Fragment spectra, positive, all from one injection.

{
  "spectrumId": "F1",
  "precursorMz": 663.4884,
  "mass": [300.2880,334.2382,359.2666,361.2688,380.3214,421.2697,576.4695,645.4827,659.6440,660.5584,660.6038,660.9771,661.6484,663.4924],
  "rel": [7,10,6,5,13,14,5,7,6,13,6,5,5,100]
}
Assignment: Composition C36H68N2NaO7+; not identified further. A better scan would help confirm this. It comes off at 8.9 min.

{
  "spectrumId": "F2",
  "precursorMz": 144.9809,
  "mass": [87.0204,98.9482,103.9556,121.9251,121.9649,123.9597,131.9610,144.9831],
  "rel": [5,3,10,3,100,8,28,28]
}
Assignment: Reads as inorganic or metal-containing ion. It comes off at 8.9 min.

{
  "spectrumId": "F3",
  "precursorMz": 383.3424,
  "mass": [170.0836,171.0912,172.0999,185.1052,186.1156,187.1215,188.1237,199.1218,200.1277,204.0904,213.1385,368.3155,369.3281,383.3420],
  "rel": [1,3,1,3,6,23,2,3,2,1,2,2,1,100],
  "label": ["","C11H11N2+","","","C12H14N2+•","C12H15N2+","","C13H15N2+","","","C14H17N2+","","","precursor"]
}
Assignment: Tentative composition C26H43N2+. It comes off at 9.4 min.

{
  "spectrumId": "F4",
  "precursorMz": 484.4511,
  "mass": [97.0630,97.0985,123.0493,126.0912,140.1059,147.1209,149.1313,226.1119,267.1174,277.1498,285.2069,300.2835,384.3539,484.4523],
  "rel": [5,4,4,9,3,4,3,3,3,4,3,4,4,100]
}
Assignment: Tentative composition C33H58NO+. It comes off at 9.4 min.

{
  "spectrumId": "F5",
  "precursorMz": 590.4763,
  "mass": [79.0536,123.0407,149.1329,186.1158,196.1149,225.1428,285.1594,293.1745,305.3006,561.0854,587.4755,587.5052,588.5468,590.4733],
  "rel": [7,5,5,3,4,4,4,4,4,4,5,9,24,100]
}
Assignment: Tentative composition C34H65NNaO5+. This ion alone may not settle the call. It comes off at 9.5 min.

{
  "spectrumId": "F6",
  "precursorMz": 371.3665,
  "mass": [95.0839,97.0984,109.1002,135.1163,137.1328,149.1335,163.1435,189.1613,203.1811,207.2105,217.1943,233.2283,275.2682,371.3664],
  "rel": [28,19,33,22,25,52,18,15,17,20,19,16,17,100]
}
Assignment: Composition C27H47+; not identified further. It comes off at 9.5 min.

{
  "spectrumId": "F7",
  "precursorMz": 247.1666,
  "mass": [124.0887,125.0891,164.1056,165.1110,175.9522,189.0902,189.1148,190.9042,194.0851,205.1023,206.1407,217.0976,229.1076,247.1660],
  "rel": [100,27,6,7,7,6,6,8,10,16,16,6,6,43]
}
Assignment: Tentative composition C12H19N6+. A better scan would help confirm this. Some main peaks are unassigned, so the spectrum may be mixed. It comes off at 10.0 min.

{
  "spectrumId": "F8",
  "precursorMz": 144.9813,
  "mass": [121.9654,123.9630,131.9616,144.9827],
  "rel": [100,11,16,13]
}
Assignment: Reads as inorganic or metal-containing ion. It comes off at 10.0 min.

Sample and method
Sample origin: Homo sapiens
Instrument: maXis
Clinical group: healthy
Material: feces
Method: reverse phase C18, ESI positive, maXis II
Extract: methanol-water (1:1)
Title: twin study
Tags: fecal, NAFLD, twins
